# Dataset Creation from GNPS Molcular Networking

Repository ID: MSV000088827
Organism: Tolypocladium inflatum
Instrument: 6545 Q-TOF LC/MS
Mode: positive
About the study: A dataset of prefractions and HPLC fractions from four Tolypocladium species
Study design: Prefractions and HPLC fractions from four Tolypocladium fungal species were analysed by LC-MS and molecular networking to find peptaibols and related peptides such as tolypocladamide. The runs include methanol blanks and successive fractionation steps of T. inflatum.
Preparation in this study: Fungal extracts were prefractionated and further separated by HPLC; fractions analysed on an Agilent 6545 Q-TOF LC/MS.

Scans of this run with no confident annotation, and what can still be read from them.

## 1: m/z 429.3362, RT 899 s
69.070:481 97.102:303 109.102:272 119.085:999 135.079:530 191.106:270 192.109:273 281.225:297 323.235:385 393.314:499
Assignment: Best ion formula, uncertain: C28H45O3+. Estimated probability 0.63.
Peaks: m/z 69.070 C5H9+; m/z 97.102 C7H13+; m/z 119.085 C9H11+; m/z 135.079 C9H11O+; m/z 191.106 C12H15O2+; m/z 393.314 C28H41O+ (loss of 2 H2O)

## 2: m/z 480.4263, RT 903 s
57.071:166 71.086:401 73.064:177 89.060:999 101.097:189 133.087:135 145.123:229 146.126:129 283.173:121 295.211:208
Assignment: [M+NH4]+ of C26H54O6; a weak lead is CCCCCCCCCCCCOCCOCCOCCOCCOCCOCCCC or something close to it. Class: Organooxygen compounds. Estimated probability 0.63.
Ranked candidates for C26H54O6 [M+NH4]+: CCCCCCCCCCCCOCCOCCOCCOCCOCCOCCCC 63%; something else 37%
Peaks: m/z 71.086 C5H11+; m/z 73.064 C4H9O+; m/z 145.123 C8H17O2+; m/z 295.211 C14H31O6+

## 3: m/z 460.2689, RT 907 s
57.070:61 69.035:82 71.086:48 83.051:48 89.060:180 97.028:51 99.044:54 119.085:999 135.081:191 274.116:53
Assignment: Ion formula C26H38NO6+; adduct and structure open. A better scan would help confirm this. Estimated probability 0.90.
Peaks: m/z 57.070 C4H9+; m/z 71.086 C5H11+; m/z 97.028 C5H5O2+; m/z 99.044 C5H7O2+; m/z 119.085 C9H11+; m/z 135.081 C9H11O+

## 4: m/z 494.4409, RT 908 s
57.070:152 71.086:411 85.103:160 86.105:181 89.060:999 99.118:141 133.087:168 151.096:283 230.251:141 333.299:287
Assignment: Best ion formula, uncertain: C27H60NO6+. Estimated probability 0.57.
Ranked candidates for C27H56O6 [M+NH4]+: CCCCCCCCCCCCCCCCCOCCOCCOCCOCCOCCO 29%; CCCCCCCCCCCCCCCCCCOCC(O)COCCOCCOCCO 4%; something else 67%
Peaks: m/z 57.070 C4H9+; m/z 151.096 C6H15O4+; m/z 333.299 C19H41O4+

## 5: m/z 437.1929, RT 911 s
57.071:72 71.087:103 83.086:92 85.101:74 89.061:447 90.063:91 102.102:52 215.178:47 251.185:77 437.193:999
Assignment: Ion formula C24H30NaO6+; adduct and structure open. A better scan would help confirm this.

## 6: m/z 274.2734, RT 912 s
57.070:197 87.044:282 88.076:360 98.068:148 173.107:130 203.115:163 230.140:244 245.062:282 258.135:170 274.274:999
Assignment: Ion formula C16H36NO2+; adduct and structure open.

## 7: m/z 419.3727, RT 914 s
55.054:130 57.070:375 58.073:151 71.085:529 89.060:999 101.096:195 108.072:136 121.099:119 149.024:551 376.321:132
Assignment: Ion C24H51O5+, likely [M+H]+ of C24H50O5; structure open. Estimated probability 0.74.
Ranked candidates for C24H50O5 [M+H]+: 2-[2-[2-(2-hexadecoxyethoxy)ethoxy]ethoxy]ethanol, CCCCCCCCCCCCCCCCOCCOCCOCCOCCO 38%; 1-[2-[2-[2-(2-octoxyethoxy)ethoxy]ethoxy]ethoxy]octane, CCCCCCCCOCCOCCOCCOCCOCCCCCCCC 4%; something else 58%
Peaks: m/z 55.054 C4H7+; m/z 57.070 C4H9+; m/z 71.085 C5H11+; m/z 101.096 C6H13O+

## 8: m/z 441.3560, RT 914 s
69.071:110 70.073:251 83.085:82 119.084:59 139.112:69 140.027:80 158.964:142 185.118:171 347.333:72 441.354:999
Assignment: Best ion formula, uncertain: C24H50NaO5+. This ion alone may not settle the call.

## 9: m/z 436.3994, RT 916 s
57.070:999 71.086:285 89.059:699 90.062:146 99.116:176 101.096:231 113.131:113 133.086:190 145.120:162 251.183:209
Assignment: [M+NH4]+ of C24H50O5; a weak lead is 1-[2-[2-[2-(2-butoxyethoxy)ethoxy]ethoxy]ethoxy]dodecane, CCCCCCCCCCCCOCCOCCOCCOCCOCCCC or something close to it. Class: Organooxygen compounds. Estimated probability 0.62.
Ranked candidates for C24H50O5 [M+NH4]+: 1-[2-[2-[2-(2-butoxyethoxy)ethoxy]ethoxy]ethoxy]dodecane, CCCCCCCCCCCCOCCOCCOCCOCCOCCCC 62%; something else 38%
Peaks: m/z 57.070 C4H9+; m/z 71.086 C5H11+; m/z 99.116 C7H15+; m/z 101.096 C6H13O+; m/z 113.131 C8H17+

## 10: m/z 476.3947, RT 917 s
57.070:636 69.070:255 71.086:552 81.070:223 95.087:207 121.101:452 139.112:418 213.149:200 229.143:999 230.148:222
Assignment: [M+NH4]+ of C26H50O6; a weak lead is bis(2-hexoxyethyl) decanedioate, CCCCCCOCCOC(=O)CCCCCCCCC(=O)OCCOCCCCCC or something close to it. Estimated probability 0.52.
Peaks: m/z 57.070 C4H9+; m/z 69.070 C5H9+; m/z 71.086 C5H11+; m/z 81.070 C6H9+; m/z 121.101 C9H13+; m/z 139.112 C9H15O+; m/z 213.149 C12H21O3+; m/z 229.143 C12H21O4+

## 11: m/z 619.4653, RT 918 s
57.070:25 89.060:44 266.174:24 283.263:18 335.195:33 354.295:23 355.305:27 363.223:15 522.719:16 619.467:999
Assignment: Ion C34H64N2NaO6+, likely [M+Na]+ of C34H64N2O6; structure open. A better scan would help confirm this. Estimated probability 0.74.
Peaks: m/z 57.070 C4H9+; m/z 266.174 C15H24NO3+; m/z 283.263 C18H35O2+; m/z 335.195 C18H27N2O4+; m/z 619.467 C34H64N2NaO6+ precursor

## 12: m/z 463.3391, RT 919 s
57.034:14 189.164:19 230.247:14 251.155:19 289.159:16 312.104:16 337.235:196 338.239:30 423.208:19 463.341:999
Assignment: Best ion formula, uncertain: C26H48NaO5+.
Peaks: m/z 57.034 C3H5O+; m/z 189.164 C14H21+; m/z 337.235 C18H34NaO4+; m/z 463.341 C26H48NaO5+ precursor

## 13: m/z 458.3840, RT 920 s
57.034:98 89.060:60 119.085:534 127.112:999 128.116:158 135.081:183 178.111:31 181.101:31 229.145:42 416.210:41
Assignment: Best ion formula, uncertain: C26H52NO5+.
Peaks: m/z 57.034 C3H5O+; m/z 119.085 C9H11+; m/z 127.112 C8H15O+; m/z 135.081 C9H11O+

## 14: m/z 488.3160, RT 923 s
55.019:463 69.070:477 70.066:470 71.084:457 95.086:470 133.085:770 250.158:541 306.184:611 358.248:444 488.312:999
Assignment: Small ions: 69.070 C5H9+.

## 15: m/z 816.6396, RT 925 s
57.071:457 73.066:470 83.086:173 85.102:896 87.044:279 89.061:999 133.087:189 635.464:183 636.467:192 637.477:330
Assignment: Best ion formula, uncertain: C42H90NO13+. A better scan would help confirm this.

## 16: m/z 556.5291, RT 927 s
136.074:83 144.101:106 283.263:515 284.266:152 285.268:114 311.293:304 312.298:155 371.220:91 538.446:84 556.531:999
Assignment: Best ion formula, uncertain: C34H70NO4+. Estimated probability 0.68.
Ranked candidates for C34H66O4 [M+NH4]+: 2-hexadecanoyloxyethyl hexadecanoate, CCCCCCCCCCCCCCCC(=O)OCCOC(=O)CCCCCCCCCCCCCCC 17%; something else 83%
Peaks: m/z 144.101 C7H14NO2+; m/z 283.263 C18H35O2+; m/z 311.293 C20H39O2+; m/z 556.531 C34H70NO4+ precursor

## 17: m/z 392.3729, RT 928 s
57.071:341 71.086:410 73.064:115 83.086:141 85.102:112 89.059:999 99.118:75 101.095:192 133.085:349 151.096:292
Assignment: Best ion formula, uncertain: C22H50NO4+. A better scan would help confirm this. Estimated probability 0.73.
Ranked candidates for C22H46O4 [M+NH4]+: 2-[2-(2-hexadecoxyethoxy)ethoxy]ethanol, CCCCCCCCCCCCCCCCOCCOCCOCCO 29%; something else 71%
Peaks: m/z 57.071 C4H9+; m/z 71.086 C5H11+; m/z 73.064 C4H9O+; m/z 83.086 C6H11+; m/z 99.118 C7H15+; m/z 101.095 C6H13O+; m/z 151.096 C6H15O4+

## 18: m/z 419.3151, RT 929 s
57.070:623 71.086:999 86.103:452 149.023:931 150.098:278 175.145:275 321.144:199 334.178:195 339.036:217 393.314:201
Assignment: Ion C26H43O4+, likely [M+H]+ of C26H42O4; structure open. Much of the strong signal is not assigned to this ion.

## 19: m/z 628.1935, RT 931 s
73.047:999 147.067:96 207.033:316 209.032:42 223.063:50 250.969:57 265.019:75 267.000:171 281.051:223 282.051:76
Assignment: Reads as siloxane background ion. Estimated probability 0.95.

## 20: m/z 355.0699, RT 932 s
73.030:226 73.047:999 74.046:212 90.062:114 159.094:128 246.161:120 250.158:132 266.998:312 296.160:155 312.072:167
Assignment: Reads as siloxane background ion. A better scan would help confirm this. Estimated probability 0.93.

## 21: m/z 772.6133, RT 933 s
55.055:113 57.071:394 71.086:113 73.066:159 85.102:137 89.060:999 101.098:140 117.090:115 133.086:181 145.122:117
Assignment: [M+NH4]+ of C40H82O12; a weak lead is CCCCCCCCCCCCCCCCCCOCCOCCOCCOCCOCCOCCOCCOCCOCCOCCOCCO or something close to it. Class: Organooxygen compounds. Estimated probability 0.55.
Ranked candidates for C40H82O12 [M+NH4]+: CCCCCCCCCCCCCCCCCCOCCOCCOCCOCCOCCOCCOCCOCCOCCOCCOCCO 55%; something else 45%
Peaks: m/z 55.055 C4H7+; m/z 57.071 C4H9+; m/z 71.086 C5H11+; m/z 73.066 C4H9O+; m/z 85.102 C6H13+; m/z 89.060 C4H9O2+; m/z 133.086 C6H13O3+; m/z 145.122 C8H17O2+

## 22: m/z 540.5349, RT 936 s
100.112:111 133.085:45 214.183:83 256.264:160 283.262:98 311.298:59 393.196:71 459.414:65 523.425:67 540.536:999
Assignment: Ion formula C34H70NO3+; adduct and structure open. A better scan would help confirm this.

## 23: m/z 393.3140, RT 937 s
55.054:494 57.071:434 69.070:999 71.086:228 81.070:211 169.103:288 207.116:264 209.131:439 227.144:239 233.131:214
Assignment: Small ions: 81.070 C6H9+, 55.054 C4H7+.

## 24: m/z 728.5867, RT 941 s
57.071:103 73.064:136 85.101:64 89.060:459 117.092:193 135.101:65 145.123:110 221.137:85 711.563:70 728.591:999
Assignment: [M+NH4]+ of C38H78O11; a weak lead is CCCCCCCCCCCCCCCCCCOCCOCCOCCOCCOCCOCCOCCOCCOCCOCCO or something close to it. Class: Organooxygen compounds. Estimated probability 0.51.
Ranked candidates for C38H78O11 [M+NH4]+: CCCCCCCCCCCCCCCCCCOCCOCCOCCOCCOCCOCCOCCOCCOCCOCCO 51%; something else 49%
Peaks: m/z 57.071 C4H9+; m/z 73.064 C4H9O+; m/z 85.101 C6H13+; m/z 135.101 C6H15O3+; m/z 728.591 C38H82NO11+ precursor

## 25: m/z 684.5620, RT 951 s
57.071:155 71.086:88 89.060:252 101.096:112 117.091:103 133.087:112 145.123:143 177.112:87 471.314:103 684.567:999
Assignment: Small ions: 117.091 C6H13O2+, 101.096 C6H13O+.

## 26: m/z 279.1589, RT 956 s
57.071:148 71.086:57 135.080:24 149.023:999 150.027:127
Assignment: [M+H]+ of C16H22O4; a weak lead is Dibutyl phthalate, CCCCOC(=O)c1ccccc1C(=O)OCCCC or something close to it. Class: Benzene and substituted derivatives. Estimated probability 0.55.
Ranked candidates for C16H22O4 [M+H]+: Dibutyl phthalate, CCCCOC(=O)c1ccccc1C(=O)OCCCC 55%; Diisobutyl phthalate, CC(C)COC(=O)c1ccccc1C(=O)OCC(C)C 11%; something else 34%
Peaks: m/z 57.071 C4H9+; m/z 71.086 C5H11+; m/z 149.023 C8H5O3+

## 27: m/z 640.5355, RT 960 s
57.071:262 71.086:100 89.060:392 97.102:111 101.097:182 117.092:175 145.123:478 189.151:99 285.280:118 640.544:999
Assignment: Not annotated.

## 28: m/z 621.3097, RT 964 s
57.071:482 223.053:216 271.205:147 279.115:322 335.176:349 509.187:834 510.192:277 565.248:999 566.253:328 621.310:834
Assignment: Ion formula C33H51O7P2+; adduct and structure open. A better scan would help confirm this.

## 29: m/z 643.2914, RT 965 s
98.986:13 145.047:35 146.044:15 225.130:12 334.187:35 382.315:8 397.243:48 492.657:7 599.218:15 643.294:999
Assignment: Best ion formula, uncertain: C33H50NaO7P2+. This ion alone may not settle the call.

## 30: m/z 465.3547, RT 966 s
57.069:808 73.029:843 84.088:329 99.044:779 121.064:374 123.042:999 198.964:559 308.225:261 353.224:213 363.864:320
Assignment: Small ions: 121.064 C8H9O+, 99.044 C5H7O2+.

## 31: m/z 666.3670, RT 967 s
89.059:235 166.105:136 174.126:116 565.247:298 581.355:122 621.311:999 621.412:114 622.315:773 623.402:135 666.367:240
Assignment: Losses from the precursor: C2H7N to 621.311. Small ions: 89.059 C4H9O2+. Possible markers: 89.059 (polyethylene glycol unit).

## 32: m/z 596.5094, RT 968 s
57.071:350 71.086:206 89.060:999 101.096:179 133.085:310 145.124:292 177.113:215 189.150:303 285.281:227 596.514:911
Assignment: Small ions: 133.085 C6H13O3+, 89.060 C4H9O2+. Possible markers: 133.085 (polyethylene glycol unit), 89.060 (polyethylene glycol unit).

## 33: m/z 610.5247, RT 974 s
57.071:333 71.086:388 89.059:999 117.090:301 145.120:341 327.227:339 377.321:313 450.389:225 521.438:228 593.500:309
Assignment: Ion C33H72NO8+, likely [M+NH4]+ of C33H68O8; structure open.

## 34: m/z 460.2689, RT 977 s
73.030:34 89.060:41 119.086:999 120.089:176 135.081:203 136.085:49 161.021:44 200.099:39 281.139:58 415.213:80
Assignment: Ion formula C26H38NO6+; adduct and structure open. A better scan would help confirm this. Estimated probability 0.92.
Peaks: m/z 119.086 C9H11+; m/z 135.081 C9H11O+; m/z 281.139 C15H21O5+
